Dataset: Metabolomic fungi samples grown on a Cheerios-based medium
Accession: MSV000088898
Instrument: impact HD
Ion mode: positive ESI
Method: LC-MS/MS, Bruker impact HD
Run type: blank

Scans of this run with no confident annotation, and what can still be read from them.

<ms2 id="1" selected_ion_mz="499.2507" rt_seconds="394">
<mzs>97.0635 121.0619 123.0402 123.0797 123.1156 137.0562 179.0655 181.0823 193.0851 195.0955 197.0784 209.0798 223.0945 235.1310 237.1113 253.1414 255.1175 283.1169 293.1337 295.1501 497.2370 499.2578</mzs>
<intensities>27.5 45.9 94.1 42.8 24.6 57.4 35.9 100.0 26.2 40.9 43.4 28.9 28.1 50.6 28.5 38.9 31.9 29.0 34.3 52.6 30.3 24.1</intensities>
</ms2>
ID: Tentative composition C20H39N2O12+. This spectrum alone may not be enough to confirm it. (p = 0.54)

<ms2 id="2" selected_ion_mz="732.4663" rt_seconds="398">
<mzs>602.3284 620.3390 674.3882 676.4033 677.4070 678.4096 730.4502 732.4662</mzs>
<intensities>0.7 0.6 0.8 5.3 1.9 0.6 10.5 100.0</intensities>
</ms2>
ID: Neutral losses: C4H8 to 676.4033. Candidate ion formulas, none certain: C41H66NO10+, score 0.14.

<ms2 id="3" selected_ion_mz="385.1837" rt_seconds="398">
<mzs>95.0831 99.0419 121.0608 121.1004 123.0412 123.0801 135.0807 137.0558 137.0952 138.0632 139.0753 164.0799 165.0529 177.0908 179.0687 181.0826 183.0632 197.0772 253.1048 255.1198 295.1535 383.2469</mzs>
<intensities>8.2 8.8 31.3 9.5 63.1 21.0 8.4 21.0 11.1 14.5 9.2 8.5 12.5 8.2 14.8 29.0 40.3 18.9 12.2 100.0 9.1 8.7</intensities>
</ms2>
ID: Tentative composition C19H29O8+. This scan alone may not settle the call. Some main peaks are unassigned, so the spectrum may be mixed.

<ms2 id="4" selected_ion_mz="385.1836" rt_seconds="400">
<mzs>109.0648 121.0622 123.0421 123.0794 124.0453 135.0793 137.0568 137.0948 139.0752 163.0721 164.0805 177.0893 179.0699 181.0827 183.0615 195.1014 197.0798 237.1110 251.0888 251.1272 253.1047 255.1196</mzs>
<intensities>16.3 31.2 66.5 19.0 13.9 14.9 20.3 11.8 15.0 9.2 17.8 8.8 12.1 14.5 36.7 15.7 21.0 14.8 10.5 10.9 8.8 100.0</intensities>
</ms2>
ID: Tentative composition C19H29O8+. This scan alone may not settle the call. Some main peaks are unassigned, so the spectrum may be mixed.

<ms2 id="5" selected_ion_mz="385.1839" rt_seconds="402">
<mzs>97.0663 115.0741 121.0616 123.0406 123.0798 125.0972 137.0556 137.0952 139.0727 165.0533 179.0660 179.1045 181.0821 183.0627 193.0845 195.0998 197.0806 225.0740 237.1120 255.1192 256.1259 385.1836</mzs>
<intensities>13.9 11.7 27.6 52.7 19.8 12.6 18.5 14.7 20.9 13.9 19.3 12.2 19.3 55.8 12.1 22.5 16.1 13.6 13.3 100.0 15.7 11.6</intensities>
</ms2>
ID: Candidate ion formulas, none certain: C17H30NaO8+, score 0.09.

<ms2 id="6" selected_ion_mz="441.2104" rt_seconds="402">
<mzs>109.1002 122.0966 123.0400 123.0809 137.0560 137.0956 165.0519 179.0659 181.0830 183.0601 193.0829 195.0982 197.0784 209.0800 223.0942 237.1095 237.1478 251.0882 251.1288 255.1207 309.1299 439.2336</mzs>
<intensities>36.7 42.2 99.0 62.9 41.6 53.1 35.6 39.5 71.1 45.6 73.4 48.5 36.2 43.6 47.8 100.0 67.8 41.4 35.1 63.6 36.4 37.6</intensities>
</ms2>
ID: C20H34NaO9+; most likely C20H34O9 as [M+Na]+. No structure assigned. This scan alone may not settle the call. (p = 0.81)

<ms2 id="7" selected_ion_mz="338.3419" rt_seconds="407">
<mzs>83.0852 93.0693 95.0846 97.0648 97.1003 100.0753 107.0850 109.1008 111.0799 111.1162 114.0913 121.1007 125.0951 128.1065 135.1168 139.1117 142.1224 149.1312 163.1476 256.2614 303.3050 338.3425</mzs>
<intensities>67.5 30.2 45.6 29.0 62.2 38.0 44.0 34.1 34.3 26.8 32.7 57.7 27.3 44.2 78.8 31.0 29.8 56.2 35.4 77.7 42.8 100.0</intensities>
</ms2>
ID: Neutral losses: H2O + NH3 to 303.3050. C22H44NO+; most likely C22H43NO as [M+H]+. No structure assigned. Likely class: Fatty Acyls. (p = 0.95)

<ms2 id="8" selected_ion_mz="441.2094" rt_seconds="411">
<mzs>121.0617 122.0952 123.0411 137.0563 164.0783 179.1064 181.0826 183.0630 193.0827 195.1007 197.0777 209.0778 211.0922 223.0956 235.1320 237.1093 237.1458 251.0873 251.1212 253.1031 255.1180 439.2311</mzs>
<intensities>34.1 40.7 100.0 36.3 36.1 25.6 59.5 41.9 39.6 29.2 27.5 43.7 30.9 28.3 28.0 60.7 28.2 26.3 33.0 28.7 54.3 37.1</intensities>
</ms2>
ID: C20H34NaO9+; most likely C20H34O9 as [M+Na]+. No structure assigned. This scan alone may not settle the call. (p = 0.81)

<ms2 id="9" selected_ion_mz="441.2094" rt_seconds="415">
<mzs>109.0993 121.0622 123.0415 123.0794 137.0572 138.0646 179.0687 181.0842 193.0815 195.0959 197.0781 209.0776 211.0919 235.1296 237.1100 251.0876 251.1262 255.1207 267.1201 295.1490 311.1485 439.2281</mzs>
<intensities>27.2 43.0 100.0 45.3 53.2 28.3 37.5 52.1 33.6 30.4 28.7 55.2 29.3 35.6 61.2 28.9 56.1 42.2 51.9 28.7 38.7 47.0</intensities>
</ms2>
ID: Neutral losses: C6H10O4 to 295.1490. C20H34NaO9+; most likely C20H34O9 as [M+Na]+. No structure assigned. This scan alone may not settle the call. (p = 0.78)

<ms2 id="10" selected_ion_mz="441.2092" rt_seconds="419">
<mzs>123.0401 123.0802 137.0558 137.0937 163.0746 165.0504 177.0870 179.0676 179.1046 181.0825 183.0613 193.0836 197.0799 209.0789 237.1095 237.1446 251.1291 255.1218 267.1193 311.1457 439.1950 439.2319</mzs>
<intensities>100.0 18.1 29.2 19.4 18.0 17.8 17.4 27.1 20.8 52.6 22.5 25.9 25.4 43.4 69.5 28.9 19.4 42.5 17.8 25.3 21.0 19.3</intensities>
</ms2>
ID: C20H34NaO9+; most likely C20H34O9 as [M+Na]+. No structure assigned. This scan alone may not settle the call. (p = 0.81)

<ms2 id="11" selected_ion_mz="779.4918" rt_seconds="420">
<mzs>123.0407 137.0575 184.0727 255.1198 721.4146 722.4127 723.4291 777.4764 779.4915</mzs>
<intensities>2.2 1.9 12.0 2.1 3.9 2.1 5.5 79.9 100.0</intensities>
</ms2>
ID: Tentative composition C42H77KO8P+. This ion alone may not settle the call.

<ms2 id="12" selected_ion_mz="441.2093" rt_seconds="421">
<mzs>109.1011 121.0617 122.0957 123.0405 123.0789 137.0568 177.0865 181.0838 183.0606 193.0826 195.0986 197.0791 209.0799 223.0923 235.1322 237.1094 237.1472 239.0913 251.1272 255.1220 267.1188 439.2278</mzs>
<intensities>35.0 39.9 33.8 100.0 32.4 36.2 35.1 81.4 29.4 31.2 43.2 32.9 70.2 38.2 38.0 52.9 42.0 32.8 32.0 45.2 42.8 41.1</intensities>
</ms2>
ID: C20H34NaO9+; most likely C20H34O9 as [M+Na]+. No structure assigned. This scan alone may not settle the call. (p = 0.81)

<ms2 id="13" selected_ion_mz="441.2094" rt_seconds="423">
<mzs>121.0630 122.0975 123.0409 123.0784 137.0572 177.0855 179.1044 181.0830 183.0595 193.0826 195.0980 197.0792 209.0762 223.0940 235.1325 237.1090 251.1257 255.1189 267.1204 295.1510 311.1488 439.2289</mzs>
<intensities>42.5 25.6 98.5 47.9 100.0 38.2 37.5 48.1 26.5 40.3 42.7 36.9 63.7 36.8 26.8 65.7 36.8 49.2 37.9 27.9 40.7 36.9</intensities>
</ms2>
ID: Neutral losses: C6H10O4 to 295.1510. Tentative composition C22H33O9+. This scan alone may not settle the call. Some main peaks are unassigned, so the spectrum may be mixed.

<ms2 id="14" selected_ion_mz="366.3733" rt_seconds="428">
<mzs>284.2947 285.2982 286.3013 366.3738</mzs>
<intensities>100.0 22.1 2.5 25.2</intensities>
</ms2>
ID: [M+H]+ of C24H47NO; probably N-cyclohexyloctadecanamide, CCCCCCCCCCCCCCCCCC(=O)NC1CCCCC1 or a near isomer. (p = 0.78).
Possible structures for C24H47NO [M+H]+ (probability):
  N-cyclohexyloctadecanamide, CCCCCCCCCCCCCCCCCC(=O)NC1CCCCC1, p=0.78
  something else, p=0.22

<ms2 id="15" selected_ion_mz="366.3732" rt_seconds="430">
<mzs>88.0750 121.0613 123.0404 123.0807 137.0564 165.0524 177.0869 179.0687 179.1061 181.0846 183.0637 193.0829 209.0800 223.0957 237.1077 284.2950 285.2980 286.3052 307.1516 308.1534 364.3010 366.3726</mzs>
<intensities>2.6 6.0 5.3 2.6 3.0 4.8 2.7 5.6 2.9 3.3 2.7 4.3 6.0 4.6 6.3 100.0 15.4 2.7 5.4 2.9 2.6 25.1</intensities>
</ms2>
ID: [M+H]+ of C24H47NO; probably N-cyclohexyloctadecanamide, CCCCCCCCCCCCCCCCCC(=O)NC1CCCCC1 or a near isomer. (p = 0.72).
Possible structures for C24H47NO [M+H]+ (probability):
  N-cyclohexyloctadecanamide, CCCCCCCCCCCCCCCCCC(=O)NC1CCCCC1, p=0.72
  something else, p=0.28

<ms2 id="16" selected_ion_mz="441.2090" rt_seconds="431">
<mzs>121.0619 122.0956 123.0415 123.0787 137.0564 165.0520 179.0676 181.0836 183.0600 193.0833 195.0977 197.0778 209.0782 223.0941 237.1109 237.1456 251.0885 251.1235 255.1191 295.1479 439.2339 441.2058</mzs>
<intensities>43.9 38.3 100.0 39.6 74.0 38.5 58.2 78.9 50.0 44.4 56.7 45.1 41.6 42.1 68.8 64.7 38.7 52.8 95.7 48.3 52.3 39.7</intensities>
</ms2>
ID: Neutral losses: C6H10O4 to 295.1479. C20H34NaO9+; most likely C20H34O9 as [M+Na]+. No structure assigned. This scan alone may not settle the call. (p = 0.81)

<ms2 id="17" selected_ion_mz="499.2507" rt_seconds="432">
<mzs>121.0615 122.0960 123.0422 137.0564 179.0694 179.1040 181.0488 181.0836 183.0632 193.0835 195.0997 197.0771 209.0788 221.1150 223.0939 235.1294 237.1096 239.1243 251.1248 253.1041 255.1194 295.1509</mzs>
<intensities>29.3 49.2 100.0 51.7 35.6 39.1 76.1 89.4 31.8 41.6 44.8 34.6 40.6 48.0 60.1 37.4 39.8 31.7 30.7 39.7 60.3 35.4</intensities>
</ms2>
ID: Low-mass fragments fit 122.0960 C8H12N+. Candidate ion formulas, none certain: C23H40NaO10+, score 0.10.

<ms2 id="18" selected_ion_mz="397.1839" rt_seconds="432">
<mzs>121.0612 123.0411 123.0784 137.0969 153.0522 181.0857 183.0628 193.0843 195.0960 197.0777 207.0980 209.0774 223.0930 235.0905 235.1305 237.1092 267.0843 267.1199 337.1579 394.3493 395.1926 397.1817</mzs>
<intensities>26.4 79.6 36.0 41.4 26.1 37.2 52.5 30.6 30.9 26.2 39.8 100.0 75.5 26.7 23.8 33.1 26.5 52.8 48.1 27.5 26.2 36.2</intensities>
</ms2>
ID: Neutral losses: C6H10O5 to 235.1305. Tentative composition C20H29O8+. This scan alone may not settle the call. Some main peaks are unassigned, so the spectrum may be mixed.

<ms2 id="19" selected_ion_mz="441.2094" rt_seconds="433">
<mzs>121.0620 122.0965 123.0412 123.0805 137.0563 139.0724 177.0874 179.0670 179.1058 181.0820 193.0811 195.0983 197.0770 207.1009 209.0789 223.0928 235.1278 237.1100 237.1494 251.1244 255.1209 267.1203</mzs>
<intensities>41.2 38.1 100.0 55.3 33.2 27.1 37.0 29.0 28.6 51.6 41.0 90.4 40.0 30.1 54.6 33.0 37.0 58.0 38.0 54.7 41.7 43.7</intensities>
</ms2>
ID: C20H34NaO9+; most likely C20H34O9 as [M+Na]+. No structure assigned. This scan alone may not settle the call. (p = 0.81)

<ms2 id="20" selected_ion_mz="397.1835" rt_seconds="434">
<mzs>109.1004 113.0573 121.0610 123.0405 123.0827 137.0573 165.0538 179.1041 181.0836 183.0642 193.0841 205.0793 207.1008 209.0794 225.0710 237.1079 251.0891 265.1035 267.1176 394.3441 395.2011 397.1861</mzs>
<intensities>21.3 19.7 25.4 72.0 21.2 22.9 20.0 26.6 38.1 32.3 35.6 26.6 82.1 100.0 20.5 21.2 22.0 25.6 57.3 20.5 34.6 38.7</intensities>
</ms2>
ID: C18H30NaO8+; most likely C18H30O8 as [M+Na]+. No structure assigned. This scan alone may not settle the call. (p = 0.84)

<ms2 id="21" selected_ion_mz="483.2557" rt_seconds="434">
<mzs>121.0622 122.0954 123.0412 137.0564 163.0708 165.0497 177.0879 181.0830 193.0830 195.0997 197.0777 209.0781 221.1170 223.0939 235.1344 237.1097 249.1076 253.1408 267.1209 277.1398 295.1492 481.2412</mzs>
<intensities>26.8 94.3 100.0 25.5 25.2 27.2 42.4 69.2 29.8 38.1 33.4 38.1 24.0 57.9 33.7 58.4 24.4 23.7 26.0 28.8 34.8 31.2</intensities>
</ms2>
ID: Tentative composition C23H40NaO9+. This scan alone may not settle the call. (p = 0.71)

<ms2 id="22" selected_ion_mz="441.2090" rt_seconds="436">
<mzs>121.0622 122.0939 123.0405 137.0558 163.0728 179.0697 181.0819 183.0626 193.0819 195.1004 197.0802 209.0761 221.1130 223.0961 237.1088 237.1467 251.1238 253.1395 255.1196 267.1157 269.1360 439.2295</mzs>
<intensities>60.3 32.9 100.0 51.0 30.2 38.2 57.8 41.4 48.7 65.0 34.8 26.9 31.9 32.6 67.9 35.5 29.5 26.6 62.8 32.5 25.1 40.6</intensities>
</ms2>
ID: C20H34NaO9+; most likely C20H34O9 as [M+Na]+. No structure assigned. This scan alone may not settle the call. (p = 0.81)
